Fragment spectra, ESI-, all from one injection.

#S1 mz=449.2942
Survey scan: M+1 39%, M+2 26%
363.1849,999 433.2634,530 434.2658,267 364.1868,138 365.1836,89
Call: Formula candidates: C26H42ClN2O2- (score 0.31, explains 59%). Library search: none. RT = 9.6 min

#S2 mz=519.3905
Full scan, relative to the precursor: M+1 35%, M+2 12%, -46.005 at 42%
473.3847,999(C27H53O6- (CH2O2 lost)) 474.3871,285 475.3764,84
Call: Ion formula probably C28H55O8-. RT = 9.6 min

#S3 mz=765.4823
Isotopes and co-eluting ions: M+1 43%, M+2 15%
765.4824,999(C39H73O12S- precursor) 225.0049,5(C9H5O7-) 253.2185,5(C16H29O2-)
Call: A weak lead: SQDG 30:0, C39H74O12S, [M-H]-. A better scan would help confirm this. RT = 9.5 min

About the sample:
Sample origin: Asparagopsis taxiformis
Instrument: Bruker timsTOF
Preparation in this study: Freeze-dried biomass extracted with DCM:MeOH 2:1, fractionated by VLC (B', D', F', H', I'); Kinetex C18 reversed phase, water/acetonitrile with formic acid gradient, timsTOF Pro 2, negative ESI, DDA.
Sample: time: Spring; material: gametophyte thalli; sampling year: 2023; month: 4; sample source: sample
Title: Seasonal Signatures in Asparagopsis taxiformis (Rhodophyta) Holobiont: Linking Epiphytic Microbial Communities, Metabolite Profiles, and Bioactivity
